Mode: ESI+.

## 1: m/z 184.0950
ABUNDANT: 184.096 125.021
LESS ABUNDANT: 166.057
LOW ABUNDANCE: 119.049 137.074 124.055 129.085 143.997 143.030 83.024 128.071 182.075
[M+Na]+ of C7H15NO3; a weak lead is Carnitine, C[N+](C)(C)CC(O)CC(=O)O or something close to it. Retention 0.3 min.
Chance of each structure for C7H16NO3 [M+Na]+: Carnitine, C[N+](C)(C)CC(O)CC(=O)O: 47%; other: 53%
Fragment ions: 184.096 C7H15NNaO3+ (precursor); 128.071 C6H10NO2+ (loss of CH5NaO); 125.021 C4H6NaO3+ (loss of C3H9N)

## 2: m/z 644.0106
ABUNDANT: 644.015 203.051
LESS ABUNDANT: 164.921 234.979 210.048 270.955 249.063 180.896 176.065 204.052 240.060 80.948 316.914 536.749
Reads as inorganic or metal-containing ion. Retention 0.5 min.

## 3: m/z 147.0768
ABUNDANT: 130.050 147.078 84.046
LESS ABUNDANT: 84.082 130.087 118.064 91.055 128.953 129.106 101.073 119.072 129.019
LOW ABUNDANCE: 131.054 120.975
Composition C5H11N2O3+; not identified further. This scan alone may not settle the call. Retention 0.5 min.

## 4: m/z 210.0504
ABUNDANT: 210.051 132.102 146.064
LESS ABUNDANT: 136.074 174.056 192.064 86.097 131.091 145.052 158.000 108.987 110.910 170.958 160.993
Formula: undetermined. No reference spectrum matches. Retention 0.5 min.

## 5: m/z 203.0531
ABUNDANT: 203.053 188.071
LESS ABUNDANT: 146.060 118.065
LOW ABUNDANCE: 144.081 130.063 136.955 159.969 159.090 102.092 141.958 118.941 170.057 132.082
Likely calcium adduct ion: CaC6H15N2OS+. Retention 0.5 min.

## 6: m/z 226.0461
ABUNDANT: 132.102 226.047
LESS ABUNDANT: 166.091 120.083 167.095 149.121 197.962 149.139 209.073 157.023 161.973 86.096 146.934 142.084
Fragments with one fitting formula: 86.096 C5H12N+. Formula: undetermined. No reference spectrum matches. Retention 0.6 min.

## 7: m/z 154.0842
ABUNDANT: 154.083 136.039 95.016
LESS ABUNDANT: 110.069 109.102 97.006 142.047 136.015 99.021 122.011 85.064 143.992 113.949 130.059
Best ion formula, uncertain: C6H13NNaO2+. This scan alone may not settle the call. Retention 0.6 min.

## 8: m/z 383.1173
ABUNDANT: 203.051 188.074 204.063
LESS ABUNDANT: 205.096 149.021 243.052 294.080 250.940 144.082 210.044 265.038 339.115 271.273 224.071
Best ion formula, uncertain: C12H24NaO12+. This scan alone may not settle the call. Retention 0.6 min.

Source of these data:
Organism or sample type: Homo sapiens
Mass spectrometer: maXis 4G
Preparation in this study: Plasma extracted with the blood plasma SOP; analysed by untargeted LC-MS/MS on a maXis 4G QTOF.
Clinical group: healthy
Material: blood plasma
Study: Nobel twin study blood plasma
